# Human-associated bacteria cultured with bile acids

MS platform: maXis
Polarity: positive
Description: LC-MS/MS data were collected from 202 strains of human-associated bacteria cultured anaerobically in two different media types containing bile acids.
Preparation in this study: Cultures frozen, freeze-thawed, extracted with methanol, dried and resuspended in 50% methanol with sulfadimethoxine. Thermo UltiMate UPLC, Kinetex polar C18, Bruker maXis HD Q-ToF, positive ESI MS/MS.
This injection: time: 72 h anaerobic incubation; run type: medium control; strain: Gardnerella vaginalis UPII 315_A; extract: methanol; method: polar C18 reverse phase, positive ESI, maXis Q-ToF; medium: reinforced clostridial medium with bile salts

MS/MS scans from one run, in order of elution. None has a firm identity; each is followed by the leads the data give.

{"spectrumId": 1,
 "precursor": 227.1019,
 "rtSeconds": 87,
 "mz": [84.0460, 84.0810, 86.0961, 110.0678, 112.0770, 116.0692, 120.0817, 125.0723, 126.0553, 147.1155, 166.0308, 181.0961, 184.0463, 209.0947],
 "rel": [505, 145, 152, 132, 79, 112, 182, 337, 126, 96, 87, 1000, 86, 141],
 "annotation": ["", "C5H10N+", "C5H12N+", "", "", "", "C8H10N+", "", "C6H8NO2+", "", "", "C9H13N2O2+", "", ""]}
Annotation: The ion is C10H15N2O4+. This scan alone may not settle the call. Confidence 0.97.

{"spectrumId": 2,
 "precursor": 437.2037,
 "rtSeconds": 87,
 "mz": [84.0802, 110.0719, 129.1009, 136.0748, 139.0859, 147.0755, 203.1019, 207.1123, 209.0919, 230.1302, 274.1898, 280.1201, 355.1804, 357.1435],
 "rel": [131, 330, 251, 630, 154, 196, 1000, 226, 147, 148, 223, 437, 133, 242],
 "annotation": ["C5H10N+", "C5H8N3+", "", "C8H10NO+", "C7H11N2O+", "C5H11N2O3+", "C8H15N2O4+", "C11H15N2O2+", "C10H13N2O3+", "C15H18O2+•", "C16H24N3O+", "C17H16N2O2+•", "", "C19H21N2O5+"]}
Annotation: Best ion formula, uncertain: C20H29N4O7+. This scan alone may not settle the call. Confidence 0.77.

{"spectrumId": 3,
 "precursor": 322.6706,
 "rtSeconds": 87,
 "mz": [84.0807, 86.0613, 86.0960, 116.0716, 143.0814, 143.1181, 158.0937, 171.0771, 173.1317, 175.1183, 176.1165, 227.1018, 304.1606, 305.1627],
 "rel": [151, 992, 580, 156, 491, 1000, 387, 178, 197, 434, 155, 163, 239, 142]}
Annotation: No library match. No confident formula. Small ions: 86.0960 C5H12N+, 84.0807 C5H10N+. Commonly read as 86.0960 (leucine or isoleucine immonium), 84.0807 (lysine or pipecolate immonium), though other structures fit.

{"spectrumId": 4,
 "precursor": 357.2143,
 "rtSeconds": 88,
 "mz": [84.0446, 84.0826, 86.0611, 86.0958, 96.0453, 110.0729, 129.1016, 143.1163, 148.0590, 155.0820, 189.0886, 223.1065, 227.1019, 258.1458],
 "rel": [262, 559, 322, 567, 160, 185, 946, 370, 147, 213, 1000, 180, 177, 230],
 "annotation": ["C4H6NO+", "", "", "C5H12N+", "C5H6NO+", "", "C6H13N2O+", "", "", "C7H11N2O2+", "C10H11N3O+•", "C11H15N2O3+", "C10H15N2O4+", "C11H20N3O4+"]}
Annotation: [M+H]+ of C16H28N4O5; a weak lead is Ile-Pro-Gln, CCC(C)C(N)C(=O)N1CCCC1C(=O)NC(CCC(N)=O)C(=O)O or something close to it. This scan alone may not settle the call. Confidence 0.50.
Chance of each structure for C16H28N4O5 [M+H]+: 28% Ile-Pro-Gln, CCC(C)C(N)C(=O)N1CCCC1C(=O)NC(CCC(N)=O)C(=O)O; 14% Leu-Pro-Gln, CC(C)CC(N)C(=O)N1CCCC1C(=O)NC(CCC(N)=O)C(=O)O; 58% not listed

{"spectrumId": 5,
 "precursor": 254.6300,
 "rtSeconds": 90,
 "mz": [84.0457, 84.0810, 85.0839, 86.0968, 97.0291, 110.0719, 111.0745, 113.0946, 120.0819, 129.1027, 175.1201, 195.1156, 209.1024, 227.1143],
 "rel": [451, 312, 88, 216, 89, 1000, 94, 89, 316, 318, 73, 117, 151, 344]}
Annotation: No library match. No confident formula.

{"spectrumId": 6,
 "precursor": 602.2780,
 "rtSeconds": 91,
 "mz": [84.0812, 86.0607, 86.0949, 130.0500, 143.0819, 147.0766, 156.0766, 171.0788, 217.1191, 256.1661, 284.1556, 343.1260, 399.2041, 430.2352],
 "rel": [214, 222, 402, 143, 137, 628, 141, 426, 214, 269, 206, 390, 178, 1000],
 "annotation": ["C5H10N+", "C4H8NO+", "", "C5H8NO3+", "C6H11N2O2+", "C5H11N2O3+", "C6H10N3O2+", "C10H9N3+•", "", "C12H22N3O3+", "C8H22N5O6+", "", "", ""]}
Annotation: Ion C24H40N7O11+, likely [M+H]+ of C24H39N7O11; structure open. This scan alone may not settle the call. Confidence 0.84.

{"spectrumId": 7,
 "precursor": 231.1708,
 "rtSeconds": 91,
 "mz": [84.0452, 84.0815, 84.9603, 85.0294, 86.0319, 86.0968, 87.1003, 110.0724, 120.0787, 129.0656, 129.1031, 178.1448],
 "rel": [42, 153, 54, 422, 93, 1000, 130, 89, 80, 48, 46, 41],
 "annotation": ["C4H6NO+", "C5H10N+", "", "C4H5O2+", "", "C5H12N+", "", "", "", "C5H9N2O2+", "C6H13N2O+", "C8H20NO3+"]}
Annotation: [M+H]+ of C11H22N2O3; a weak lead is ValylIsoleucine, CCC(C)C(NC(=O)C(N)C(C)C)C(=O)O or something close to it. Likely class: Carboxylic acids and derivatives. Confidence 0.57.

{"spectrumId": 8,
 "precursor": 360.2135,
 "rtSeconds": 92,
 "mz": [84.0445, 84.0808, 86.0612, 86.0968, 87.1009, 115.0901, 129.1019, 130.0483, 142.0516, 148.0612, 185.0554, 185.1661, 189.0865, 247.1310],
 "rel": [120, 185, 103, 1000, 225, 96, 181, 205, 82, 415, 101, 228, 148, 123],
 "annotation": ["C4H6NO+", "C5H10N+", "", "C5H12N+", "", "", "C6H13N2O+", "", "", "C5H10NO4+", "C7H9N2O4+", "", "C7H13N2O4+", "C13H17N3O2+•"]}
Annotation: Ion C16H30N3O6+, likely [M+H]+ of C16H29N3O6; structure open. Confidence 0.75.
Chance of each structure for C16H29N3O6 [M+H]+: 15% Leu-Val-Glu, CC(C)CC(N)C(=O)NC(C(=O)NC(CCC(=O)O)C(=O)O)C(C)C; 13% Ile-Val-Glu, CCC(C)C(N)C(=O)NC(C(=O)NC(CCC(=O)O)C(=O)O)C(C)C; 9% Val-Ile-Glu, CCC(C)C(NC(=O)C(N)C(C)C)C(=O)NC(CCC(=O)O)C(=O)O; 4% Val-Leu-Glu, CC(C)CC(NC(=O)C(N)C(C)C)C(=O)NC(CCC(=O)O)C(=O)O; 59% not listed

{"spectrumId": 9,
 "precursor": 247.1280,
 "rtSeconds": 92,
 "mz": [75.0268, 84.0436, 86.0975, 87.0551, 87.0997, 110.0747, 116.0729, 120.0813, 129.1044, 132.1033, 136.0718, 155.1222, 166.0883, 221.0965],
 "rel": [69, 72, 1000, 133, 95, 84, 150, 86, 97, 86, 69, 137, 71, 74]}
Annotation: The ion is C10H19N2O5+. This scan alone may not settle the call.

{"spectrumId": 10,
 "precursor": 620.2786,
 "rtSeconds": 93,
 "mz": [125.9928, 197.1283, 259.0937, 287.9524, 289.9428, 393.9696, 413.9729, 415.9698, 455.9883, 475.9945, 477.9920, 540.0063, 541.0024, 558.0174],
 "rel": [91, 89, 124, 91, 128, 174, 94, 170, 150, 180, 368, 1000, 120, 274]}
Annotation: The ion is C25H42N5O13+. This scan alone may not settle the call. Much of the strong signal is not assigned to this ion.

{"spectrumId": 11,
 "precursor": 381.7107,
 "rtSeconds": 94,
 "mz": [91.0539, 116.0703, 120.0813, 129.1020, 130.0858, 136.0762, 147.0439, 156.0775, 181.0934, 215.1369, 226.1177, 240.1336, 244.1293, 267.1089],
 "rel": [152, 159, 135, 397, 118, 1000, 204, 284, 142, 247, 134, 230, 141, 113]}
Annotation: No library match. No confident formula. Small ions: 136.0762 C8H10NO+, 120.0813 C8H10N+, 116.0703 C5H10NO2+, 91.0539 C7H7+. Commonly read as 136.0762 (tyrosine immonium), 91.0539 (benzyl or tropylium), though other structures fit.

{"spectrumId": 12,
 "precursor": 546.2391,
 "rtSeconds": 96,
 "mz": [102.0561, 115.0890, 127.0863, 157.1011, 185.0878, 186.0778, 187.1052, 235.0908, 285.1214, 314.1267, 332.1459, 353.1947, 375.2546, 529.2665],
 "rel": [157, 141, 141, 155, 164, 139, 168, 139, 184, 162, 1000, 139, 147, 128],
 "annotation": ["", "", "C6H11N2O+", "C12H13+", "", "C9H8N5+", "", "", "", "", "C13H22N3O7+", "C19H29O6+", "", ""]}
Annotation: Best ion formula, uncertain: C22H36N5O11+. This scan alone may not settle the call. Confidence 0.79.

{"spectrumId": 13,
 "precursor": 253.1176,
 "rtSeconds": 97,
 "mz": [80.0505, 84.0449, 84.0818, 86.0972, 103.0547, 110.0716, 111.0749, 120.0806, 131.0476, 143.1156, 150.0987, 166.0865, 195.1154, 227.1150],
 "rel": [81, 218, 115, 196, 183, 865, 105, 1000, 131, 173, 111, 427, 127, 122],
 "annotation": ["", "C4H6NO+", "", "C5H12N+", "C8H7+", "", "", "C8H10N+", "", "", "", "C9H12NO2+", "", "C11H17NO4+•"]}
Annotation: [M+H]+ of C12H16N2O4; a weak lead is Ser-phe, NC(CO)C(=O)NC(Cc1ccccc1)C(=O)O or something close to it. Likely class: Carboxylic acids and derivatives. Confidence 0.67.
Chance of each structure for C12H16N2O4 [M+H]+: 14% Ser-phe, NC(CO)C(=O)NC(Cc1ccccc1)C(=O)O; 11% H-Phe-Ser-OH, NC(Cc1ccccc1)C(=O)NC(CO)C(=O)O; 75% not listed

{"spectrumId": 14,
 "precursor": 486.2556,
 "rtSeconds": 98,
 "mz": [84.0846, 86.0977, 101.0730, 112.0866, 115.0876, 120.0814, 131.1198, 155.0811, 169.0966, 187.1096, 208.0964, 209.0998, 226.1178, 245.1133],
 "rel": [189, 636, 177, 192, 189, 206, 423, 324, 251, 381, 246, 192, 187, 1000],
 "annotation": ["", "", "", "C5H10N3+", "", "C8H10N+", "", "C7H11N2O2+", "C8H13N2O2+", "C11H13N3+•", "C11H14NO3+", "", "C10H16N3O3+", "C10H17N2O5+"]}
Annotation: Best ion formula, uncertain: C21H36N5O8+. This scan alone may not settle the call. Confidence 0.72.

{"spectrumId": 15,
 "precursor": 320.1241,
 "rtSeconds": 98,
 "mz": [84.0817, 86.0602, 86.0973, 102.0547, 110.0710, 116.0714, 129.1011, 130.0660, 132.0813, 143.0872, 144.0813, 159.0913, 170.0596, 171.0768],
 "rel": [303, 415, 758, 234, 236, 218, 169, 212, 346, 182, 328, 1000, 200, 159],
 "annotation": ["C5H10N+", "C4H8NO+", "C5H12N+", "C4H8NO2+", "C5H8N3+", "C5H10NO2+", "", "C9H8N+", "C9H10N+", "", "C10H10N+", "C10H11N2+", "C11H8NO+", "C7H11N2O3+"]}
Annotation: [M+H]+ of C15H17N3O5; a weak lead is Tryptophyl-Aspartate, NC(Cc1c[nH]c2ccccc12)C(=O)NC(CC(=O)O)C(=O)O or something close to it. Likely class: Carboxylic acids and derivatives. Confidence 0.63.
Chance of each structure for C15H17N3O5 [M+H]+: 63% Tryptophyl-Aspartate, NC(Cc1c[nH]c2ccccc12)C(=O)NC(CC(=O)O)C(=O)O; 4% NC(CC(=O)O)C(=O)OC(=O)C(N)Cc1c[nH]c2ccccc12; 33% not listed

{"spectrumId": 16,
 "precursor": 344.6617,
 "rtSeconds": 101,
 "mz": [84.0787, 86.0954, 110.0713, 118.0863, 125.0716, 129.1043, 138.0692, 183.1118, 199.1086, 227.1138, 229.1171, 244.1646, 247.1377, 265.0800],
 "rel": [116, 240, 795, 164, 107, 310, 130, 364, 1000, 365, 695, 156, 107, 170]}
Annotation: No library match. No confident formula. Small ions: 125.0716 C6H9N2O+, 118.0863 C5H12NO2+.

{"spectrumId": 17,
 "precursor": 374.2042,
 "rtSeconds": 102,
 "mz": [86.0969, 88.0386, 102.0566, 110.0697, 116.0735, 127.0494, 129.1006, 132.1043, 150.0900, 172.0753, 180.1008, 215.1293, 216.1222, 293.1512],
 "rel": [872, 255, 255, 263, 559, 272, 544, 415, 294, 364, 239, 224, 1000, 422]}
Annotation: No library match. No confident formula. Small ions: 127.0494 C5H7N2O2+, 88.0386 C3H6NO2+, 86.0969 C5H12N+. Commonly read as 86.0969 (leucine or isoleucine immonium), though other structures fit.

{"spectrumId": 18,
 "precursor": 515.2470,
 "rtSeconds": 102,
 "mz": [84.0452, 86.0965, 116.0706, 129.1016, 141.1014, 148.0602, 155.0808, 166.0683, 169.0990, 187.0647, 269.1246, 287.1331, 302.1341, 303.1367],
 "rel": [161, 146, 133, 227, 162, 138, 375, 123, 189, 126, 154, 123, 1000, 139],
 "annotation": ["C4H6NO+", "C5H12N+", "C5H10NO2+", "C6H13N2O+", "C7H13N2O+", "C5H10NO4+", "C7H11N2O2+", "", "", "", "", "C10H23O9+", "C12H20N3O6+", ""]}
Annotation: Ion C21H35N6O9+, likely [M+H]+ of C21H34N6O9; structure open. This scan alone may not settle the call. Confidence 0.80.
Chance of each structure for C21H34N6O9 [M+H]+: 15% CC(C)C(NC(=O)C(N)CC(N)=O)C(=O)N1CCCC1C(=O)NCC(=O)NC(CCC(=O)O)C(=O)O (in silico); 85% not listed

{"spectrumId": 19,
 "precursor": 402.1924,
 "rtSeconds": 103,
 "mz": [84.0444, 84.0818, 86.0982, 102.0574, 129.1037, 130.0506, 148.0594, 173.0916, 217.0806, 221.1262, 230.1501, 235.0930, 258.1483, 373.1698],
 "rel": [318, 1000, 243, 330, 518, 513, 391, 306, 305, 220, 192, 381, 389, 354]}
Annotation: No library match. No confident formula. Small ions: 173.0916 C7H13N2O3+, 130.0506 C5H8NO3+, 84.0444 C4H6NO+. Commonly read as 84.0444 (glutamate or glutamine fragment), though other structures fit.

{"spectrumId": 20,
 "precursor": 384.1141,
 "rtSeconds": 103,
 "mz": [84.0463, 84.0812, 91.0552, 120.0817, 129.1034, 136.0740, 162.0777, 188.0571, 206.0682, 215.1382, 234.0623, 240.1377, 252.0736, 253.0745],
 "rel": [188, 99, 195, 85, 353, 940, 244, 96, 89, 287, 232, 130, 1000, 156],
 "annotation": ["", "C5H10N+", "", "C8H10N+", "", "C6H8N4+•", "C7H8N5+", "C8H6N5O+", "", "", "C9H8N5O3+", "", "C9H10N5O4+ (*n1cnc2c(NC(CC(=O)O)C(=O)O)ncnc21)", ""]}
Annotation: Likely S-N6-succinyladenosine, O=C(O)CC(Nc1ncnc2c1ncn2C1OC(CO)C(O)C1O)C(=O)O (C14H17N5O8, [M+H]+). Likely class: Purine nucleosides. Confidence 0.78.
Chance of each structure for C14H17N5O8 [M+H]+: 78% S-N6-succinyladenosine, O=C(O)CC(Nc1ncnc2c1ncn2C1OC(CO)C(O)C1O)C(=O)O; 22% not listed

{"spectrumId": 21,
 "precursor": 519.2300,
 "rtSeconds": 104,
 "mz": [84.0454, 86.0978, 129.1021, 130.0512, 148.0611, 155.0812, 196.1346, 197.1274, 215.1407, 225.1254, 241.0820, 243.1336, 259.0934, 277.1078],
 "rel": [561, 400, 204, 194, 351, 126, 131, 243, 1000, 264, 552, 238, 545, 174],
 "annotation": ["", "", "C6H13N2O+", "", "C5H10NO4+", "C7H11N2O2+", "", "C10H17N2O2+", "C13H17N3+•", "C14H15N3+•", "C10H13N2O5+", "C11H19N2O4+", "C10H15N2O6+", ""]}
Annotation: Ion C21H35N4O11+, likely [M+H]+ of C21H34N4O11; structure open. Likely class: Polypeptides. This scan alone may not settle the call. Confidence 0.88.
Chance of each structure for C21H34N4O11 [M+H]+: 7% CC(C)CC(NC(=O)C(N)CCC(=O)O)C(=O)NC(CCC(=O)O)C(=O)NC(CCC(=O)O)C(=O)O (in silico); 3% CCC(C)C(NC(=O)C(N)CCC(=O)O)C(=O)NC(CCC(=O)O)C(=O)NC(CCC(=O)O)C(=O)O (in silico); 90% not listed

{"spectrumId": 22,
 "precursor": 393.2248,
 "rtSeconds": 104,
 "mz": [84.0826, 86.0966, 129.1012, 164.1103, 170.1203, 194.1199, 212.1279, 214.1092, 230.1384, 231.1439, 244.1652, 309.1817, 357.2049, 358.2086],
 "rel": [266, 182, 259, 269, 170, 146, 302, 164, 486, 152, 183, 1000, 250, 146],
 "annotation": ["", "C5H12N+", "", "", "", "", "C11H18NO3+", "C13H14N2O+•", "C11H20NO4+", "", "", "C16H25N2O4+", "", "C17H30N2O6+•"]}
Annotation: Best ion formula, uncertain: C17H33N2O8+. This scan alone may not settle the call. Confidence 0.74.

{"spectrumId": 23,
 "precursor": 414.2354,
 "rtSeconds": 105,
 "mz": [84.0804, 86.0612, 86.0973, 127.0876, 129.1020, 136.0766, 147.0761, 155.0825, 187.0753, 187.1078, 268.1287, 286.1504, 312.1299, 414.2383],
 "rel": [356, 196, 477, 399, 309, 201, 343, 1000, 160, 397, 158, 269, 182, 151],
 "annotation": ["C5H10N+", "", "C5H12N+", "", "C6H13N2O+", "C8H10NO+", "C5H11N2O3+", "C7H11N2O2+", "C12H11O2+", "C8H15N2O3+", "C12H18N3O4+", "C11H20N5O4+", "C12H18N5O5+", "precursor"]}
Annotation: Best ion formula, uncertain: C18H32N5O6+. This scan alone may not settle the call. Confidence 0.79.

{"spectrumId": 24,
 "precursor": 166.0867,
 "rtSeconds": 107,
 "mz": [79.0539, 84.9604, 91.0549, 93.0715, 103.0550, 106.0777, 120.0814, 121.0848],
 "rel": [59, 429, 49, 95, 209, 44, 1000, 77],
 "annotation": ["C6H7+ (*c1ccccc1)", "", "C7H7+ benzyl/tropylium", "", "C8H7+", "", "C8H10N+ phenylalanine immonium", ""]}
Annotation: Likely Phenylalanine, NC(Cc1ccccc1)C(=O)O (C9H11NO2, [M+H]+). This scan alone may not settle the call. Confidence 0.80.
Chance of each structure for C9H11NO2 [M+H]+: 80% Phenylalanine, NC(Cc1ccccc1)C(=O)O; 20% not listed

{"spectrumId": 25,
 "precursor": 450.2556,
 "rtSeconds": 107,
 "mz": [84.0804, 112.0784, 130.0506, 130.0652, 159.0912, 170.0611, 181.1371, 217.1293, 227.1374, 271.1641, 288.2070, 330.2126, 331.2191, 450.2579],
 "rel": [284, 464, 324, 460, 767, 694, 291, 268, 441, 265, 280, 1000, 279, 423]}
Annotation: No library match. No confident formula. Small ions: 159.0912 C10H11N2+, 130.0652 C9H8N+, 130.0506 C5H8NO3+, 84.0804 C5H10N+. Commonly read as 159.0912 (tryptophan immonium), 130.0652 (indole methylene), 84.0804 (lysine or pipecolate immonium), though other structures fit.

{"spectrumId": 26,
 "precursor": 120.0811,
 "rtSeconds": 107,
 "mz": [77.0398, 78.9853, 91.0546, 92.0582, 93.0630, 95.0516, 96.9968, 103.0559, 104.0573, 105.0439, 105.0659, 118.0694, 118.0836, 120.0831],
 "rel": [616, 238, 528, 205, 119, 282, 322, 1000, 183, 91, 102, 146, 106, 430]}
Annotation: The ion is C8H10N+. This scan alone may not settle the call.

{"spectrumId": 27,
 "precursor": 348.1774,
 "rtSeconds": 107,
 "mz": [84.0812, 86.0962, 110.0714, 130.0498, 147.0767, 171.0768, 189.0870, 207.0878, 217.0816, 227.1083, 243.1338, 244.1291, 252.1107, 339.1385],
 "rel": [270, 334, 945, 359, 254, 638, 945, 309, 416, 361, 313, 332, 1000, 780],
 "annotation": ["C5H10N+", "C5H12N+", "C5H8N3+", "C5H8NO3+", "C5H11N2O3+", "C7H11N2O3+", "C7H13N2O4+", "C11H13NO3+•", "C8H13N2O5+", "", "C11H19N2O4+", "C10H18N3O4+", "C12H16N2O4+•", ""]}
Annotation: Best ion formula, uncertain: C14H26N3O7+. This scan alone may not settle the call. Confidence 0.75.

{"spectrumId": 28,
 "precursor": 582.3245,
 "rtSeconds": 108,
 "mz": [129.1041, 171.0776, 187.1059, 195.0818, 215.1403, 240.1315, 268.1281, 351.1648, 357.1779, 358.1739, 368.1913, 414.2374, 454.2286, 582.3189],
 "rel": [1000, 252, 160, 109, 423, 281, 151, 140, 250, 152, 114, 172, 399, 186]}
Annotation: Best ion formula, uncertain: C26H44N7O8+. This scan alone may not settle the call.

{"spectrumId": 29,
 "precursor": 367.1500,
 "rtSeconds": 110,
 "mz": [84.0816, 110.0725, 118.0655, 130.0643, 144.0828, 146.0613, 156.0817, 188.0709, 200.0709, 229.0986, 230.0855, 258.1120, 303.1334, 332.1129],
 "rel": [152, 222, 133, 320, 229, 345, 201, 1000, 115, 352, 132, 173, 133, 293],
 "annotation": ["C5H10N+", "", "C8H8N+", "C9H8N+", "", "", "C11H10N+", "C11H10NO2+", "C12H10NO2+", "", "", "C15H16NO3+", "C16H19N2O4+", "C17H18NO6+"]}
Annotation: [M+H]+ of C17H22N2O7; a weak lead is 1-beta-D-Glucopyranosyl-L-tryptophan, NC(Cc1cn(C2OC(CO)C(O)C(O)C2O)c2ccccc12)C(=O)O or something close to it. Confidence 0.68.
Chance of each structure for C17H22N2O7 [M+H]+: 14% 1-beta-D-Glucopyranosyl-L-tryptophan, NC(Cc1cn(C2OC(CO)C(O)C(O)C2O)c2ccccc12)C(=O)O; 86% not listed
